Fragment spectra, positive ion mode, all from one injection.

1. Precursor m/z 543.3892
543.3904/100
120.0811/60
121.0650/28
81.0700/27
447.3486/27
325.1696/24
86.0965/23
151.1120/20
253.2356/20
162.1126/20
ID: Small ions: 162.1126 C7H16NO3+, 151.1120 C10H15O+, 121.0650 C8H9O+, 120.0811 C8H10N+, 86.0965 C5H12N+, 81.0700 C6H9+. Often a marker: 120.0811 (phenylalanine immonium), 86.0965 (leucine or isoleucine immonium); isomers are possible. tR 4.4 min.

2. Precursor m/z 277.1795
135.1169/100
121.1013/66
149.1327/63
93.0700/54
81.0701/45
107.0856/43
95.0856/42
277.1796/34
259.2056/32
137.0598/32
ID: Ranked ion formulas (unconfirmed): C17H25O3+ (88% of fragment height). If C17H25O3+: fragments: 149.1327 C11H17+, 137.0598 C8H9O2+, 135.1169 C10H15+, 121.1013 C9H13+, 107.0856 C8H11+, 95.0856 C7H11+, 93.0700 C7H9+, 81.0701 C6H9+. tR 4.4 min.

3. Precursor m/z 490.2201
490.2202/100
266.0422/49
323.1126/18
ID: The ion is C27H33NNaO6+. This ion alone may not settle the call. tR 4.8 min.
Peak assignments: 490.2202 precursor | 323.1126 C17H18NNaO4+• | 266.0422 C13H9NNaO4+

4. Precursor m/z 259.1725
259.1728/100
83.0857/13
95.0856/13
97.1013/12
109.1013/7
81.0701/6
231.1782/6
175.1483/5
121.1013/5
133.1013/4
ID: Neutral losses: CO to 231.1782. Small ions: 109.1013 C8H13+, 97.1013 C7H13+, 95.0856 C7H11+, 83.0857 C6H11+, 81.0701 C6H9+. tR 4.1 min.

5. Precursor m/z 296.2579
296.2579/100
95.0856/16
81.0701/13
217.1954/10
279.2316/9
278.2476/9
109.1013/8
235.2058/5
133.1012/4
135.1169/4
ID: Tentatively the lipid NAE 16:2 (C18H33NO2, [M+H]+). tR 4.4 min.
Peak assignments: 296.2579 precursor | 279.2316 C18H31O2+ loss of NH3 | 278.2476 C18H32NO+ loss of H2O | 235.2058 C16H27O+ loss of C2H7NO | 217.1954 C16H25+ loss of C2H9NO2 | 135.1169 C10H15+ | 133.1012 C10H13+ | 109.1013 C8H13+ | 95.0856 C7H11+ | 81.0701 C6H9+

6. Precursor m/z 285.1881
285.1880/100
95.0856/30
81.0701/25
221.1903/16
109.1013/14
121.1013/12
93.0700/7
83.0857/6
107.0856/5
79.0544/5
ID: Ranked ion formulas (unconfirmed): C16H29O2S+ (100% of fragment height). If C16H29O2S+: assigned ions: 221.1903 C15H25O+, 121.1013 C9H13+, 109.1013 C8H13+, 107.0856 C8H11+, 95.0856 C7H11+, 93.0700 C7H9+, 83.0857 C6H11+, 81.0701 C6H9+, 79.0544 C6H7+. tR 4.4 min.

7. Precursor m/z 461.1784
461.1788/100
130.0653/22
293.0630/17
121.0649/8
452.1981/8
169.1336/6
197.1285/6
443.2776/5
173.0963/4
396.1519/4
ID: Small ions: 130.0653 C9H8N+, 121.0649 C8H9O+. Often a marker: 130.0653 (indole methylene); isomers are possible. tR 4.3 min.

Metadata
Organism: Methylobacter tundripaludum
Mass spectrometer: Q-Exactive
Preparation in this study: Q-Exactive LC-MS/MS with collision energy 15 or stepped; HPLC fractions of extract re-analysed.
Sample: method: stepped collision energy
Title: Methylobacter Natural Product Discovery
Accession: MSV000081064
